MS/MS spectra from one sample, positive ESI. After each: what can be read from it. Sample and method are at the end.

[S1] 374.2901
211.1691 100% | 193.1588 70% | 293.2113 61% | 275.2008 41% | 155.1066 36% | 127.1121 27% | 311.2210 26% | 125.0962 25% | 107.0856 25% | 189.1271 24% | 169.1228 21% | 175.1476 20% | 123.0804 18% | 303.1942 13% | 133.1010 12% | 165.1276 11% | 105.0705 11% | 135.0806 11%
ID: Fragments with one fitting formula: 169.1228 C10H17O2+, 165.1276 C11H17O+, 155.1066 C9H15O2+, 135.0806 C9H11O+, 133.1010 C10H13+, 127.1121 C8H15O+, 125.0962 C8H13O+, 123.0804 C8H11O+, 107.0856 C8H11+, 105.0705 C8H9+. Formula: undetermined. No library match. Observed at 3.3 min.

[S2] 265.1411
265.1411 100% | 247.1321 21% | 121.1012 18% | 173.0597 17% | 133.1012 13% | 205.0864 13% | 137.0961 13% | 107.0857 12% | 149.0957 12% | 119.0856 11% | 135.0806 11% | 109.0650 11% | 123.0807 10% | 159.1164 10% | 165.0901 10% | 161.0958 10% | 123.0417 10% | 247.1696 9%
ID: Fragments with one fitting formula: 159.1164 C12H15+, 137.0961 C9H13O+, 123.0807 C8H11O+, 121.1012 C9H13+, 109.0650 C7H9O+, 107.0857 C8H11+. Formula: undetermined. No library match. Observed at 3.3 min.

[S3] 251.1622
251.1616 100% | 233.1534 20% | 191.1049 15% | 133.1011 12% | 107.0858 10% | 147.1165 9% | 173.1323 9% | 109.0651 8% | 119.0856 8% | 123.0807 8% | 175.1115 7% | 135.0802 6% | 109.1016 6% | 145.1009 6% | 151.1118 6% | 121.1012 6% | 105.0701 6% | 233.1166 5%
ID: Fragments with one fitting formula: 173.1323 C13H17+, 147.1165 C11H15+, 145.1009 C11H13+, 133.1011 C10H13+, 121.1012 C9H13+, 109.1016 C8H13+. Formula: undetermined. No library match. Observed at 3.3 min.

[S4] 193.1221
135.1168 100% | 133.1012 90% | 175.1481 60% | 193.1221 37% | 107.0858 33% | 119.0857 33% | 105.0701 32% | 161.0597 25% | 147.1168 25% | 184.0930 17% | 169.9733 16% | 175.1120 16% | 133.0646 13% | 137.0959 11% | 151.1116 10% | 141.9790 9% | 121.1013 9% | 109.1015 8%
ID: Fragments with one fitting formula: 147.1168 C11H15+, 135.1168 C10H15+, 133.1012 C10H13+, 121.1013 C9H13+, 119.0857 C9H11+, 109.1015 C8H13+, 107.0858 C8H11+, 105.0701 C8H9+. Formula: undetermined. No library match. Observed at 3.3 min.

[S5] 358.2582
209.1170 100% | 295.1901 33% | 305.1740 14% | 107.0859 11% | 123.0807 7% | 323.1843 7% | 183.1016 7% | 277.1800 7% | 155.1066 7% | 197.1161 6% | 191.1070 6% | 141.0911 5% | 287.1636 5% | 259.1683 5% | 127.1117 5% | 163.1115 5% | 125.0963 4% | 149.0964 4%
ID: Fragments with one fitting formula: 155.1066 C9H15O2+, 141.0911 C8H13O2+, 123.0807 C8H11O+, 107.0859 C8H11+. Formula: undetermined. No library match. Observed at 3.3 min.

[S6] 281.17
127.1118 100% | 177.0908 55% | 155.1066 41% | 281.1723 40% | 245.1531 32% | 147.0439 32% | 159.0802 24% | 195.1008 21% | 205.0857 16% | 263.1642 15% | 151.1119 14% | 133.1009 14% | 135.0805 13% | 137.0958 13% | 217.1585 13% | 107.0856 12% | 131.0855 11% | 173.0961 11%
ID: Fragments with one fitting formula: 151.1119 C10H15O+, 135.0805 C9H11O+, 131.0855 C10H11+, 127.1118 C8H15O+, 107.0856 C8H11+. Formula: undetermined. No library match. Observed at 3.4 min.

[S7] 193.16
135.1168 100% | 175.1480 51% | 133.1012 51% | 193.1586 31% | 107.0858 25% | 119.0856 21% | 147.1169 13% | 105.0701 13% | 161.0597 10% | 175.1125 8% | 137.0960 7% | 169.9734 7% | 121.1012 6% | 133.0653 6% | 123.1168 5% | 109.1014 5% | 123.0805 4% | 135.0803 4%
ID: Fragments with one fitting formula: 147.1169 C11H15+, 135.1168 C10H15+, 133.1012 C10H13+, 123.1168 C9H15+, 121.1012 C9H13+, 119.0856 C9H11+, 107.0858 C8H11+, 105.0701 C8H9+. Formula: undetermined. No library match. Observed at 3.4 min.

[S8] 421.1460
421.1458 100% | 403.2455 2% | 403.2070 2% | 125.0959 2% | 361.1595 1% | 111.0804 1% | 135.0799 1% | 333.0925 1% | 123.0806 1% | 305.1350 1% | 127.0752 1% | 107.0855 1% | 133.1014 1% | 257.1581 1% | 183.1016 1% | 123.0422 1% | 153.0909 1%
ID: Fragments with one fitting formula: 133.1014 C10H13+, 123.0806 C8H11O+, 107.0855 C8H11+. Formula: undetermined. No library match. Observed at 3.4 min.

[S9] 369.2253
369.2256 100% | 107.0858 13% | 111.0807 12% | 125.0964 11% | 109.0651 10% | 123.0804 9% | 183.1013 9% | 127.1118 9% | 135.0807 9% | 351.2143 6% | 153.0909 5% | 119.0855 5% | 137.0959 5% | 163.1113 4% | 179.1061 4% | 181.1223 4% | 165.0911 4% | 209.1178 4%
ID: Fragments with one fitting formula: 135.0807 C9H11O+, 127.1118 C8H15O+, 125.0964 C8H13O+, 119.0855 C9H11+, 111.0807 C7H11O+, 109.0651 C7H9O+, 107.0858 C8H11+. Formula: undetermined. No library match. Observed at 3.4 min.

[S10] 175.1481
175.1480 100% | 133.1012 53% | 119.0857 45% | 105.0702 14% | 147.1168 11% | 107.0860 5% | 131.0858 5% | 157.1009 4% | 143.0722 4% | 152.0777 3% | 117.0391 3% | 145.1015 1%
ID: Fragments with one fitting formula: 147.1168 C11H15+, 133.1012 C10H13+, 131.0858 C10H11+, 119.0857 C9H11+, 107.0860 C8H11+, 105.0702 C8H9+. Formula: undetermined. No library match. Observed at 3.4 min.

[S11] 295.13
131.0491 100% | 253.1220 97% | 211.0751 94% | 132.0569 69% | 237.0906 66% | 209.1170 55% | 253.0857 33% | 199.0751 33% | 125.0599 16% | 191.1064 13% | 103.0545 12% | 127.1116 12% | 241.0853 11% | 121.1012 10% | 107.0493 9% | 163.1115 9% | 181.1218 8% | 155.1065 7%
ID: Fragments with one fitting formula: 125.0599 C7H9O2+, 121.1012 C9H13+, 107.0493 C7H7O+, 103.0545 C8H7+. Formula: undetermined. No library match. Observed at 3.4 min.

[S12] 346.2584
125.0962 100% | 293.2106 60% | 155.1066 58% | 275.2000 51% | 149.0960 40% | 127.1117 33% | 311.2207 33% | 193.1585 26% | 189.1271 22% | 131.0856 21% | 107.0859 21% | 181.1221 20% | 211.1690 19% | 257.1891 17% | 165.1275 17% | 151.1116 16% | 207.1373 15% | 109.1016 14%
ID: Fragments with one fitting formula: 131.0856 C10H11+, 127.1117 C8H15O+, 125.0962 C8H13O+, 109.1016 C8H13+, 107.0859 C8H11+. Formula: undetermined. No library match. Observed at 3.4 min.

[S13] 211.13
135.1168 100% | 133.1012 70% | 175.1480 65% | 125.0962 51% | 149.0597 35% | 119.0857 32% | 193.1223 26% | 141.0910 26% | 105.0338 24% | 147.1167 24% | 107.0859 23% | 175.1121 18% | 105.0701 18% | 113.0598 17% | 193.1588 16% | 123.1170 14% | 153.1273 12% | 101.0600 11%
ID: Fragments with one fitting formula: 141.0910 C8H13O2+, 101.0600 C5H9O2+. Formula: undetermined. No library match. Observed at 3.4 min.

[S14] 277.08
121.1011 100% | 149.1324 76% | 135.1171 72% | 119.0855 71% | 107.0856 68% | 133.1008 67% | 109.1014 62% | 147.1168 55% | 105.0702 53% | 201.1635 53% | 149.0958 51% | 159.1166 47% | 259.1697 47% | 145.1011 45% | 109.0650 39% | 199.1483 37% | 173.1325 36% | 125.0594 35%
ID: Fragments with one fitting formula: 119.0855 C9H11+, 109.0650 C7H9O+, 107.0856 C8H11+. Formula: undetermined. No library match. Observed at 3.4 min.

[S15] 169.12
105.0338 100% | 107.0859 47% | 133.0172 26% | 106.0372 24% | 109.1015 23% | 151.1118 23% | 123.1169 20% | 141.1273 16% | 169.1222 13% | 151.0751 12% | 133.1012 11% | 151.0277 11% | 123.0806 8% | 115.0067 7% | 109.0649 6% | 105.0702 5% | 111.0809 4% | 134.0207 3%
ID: Fragments with one fitting formula: 123.0806 C8H11O+, 109.0649 C7H9O+. Formula: undetermined. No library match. Observed at 3.5 min.

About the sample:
The study covers: Homo sapiens, Felis catus
Instrument: qExactive
Run details: extract: 70% methanol swab extract; method: C18 reversed phase, positive mode, QExactive, data-dependent MS/MS
Data set: Fermentation Festival Samples GNPS
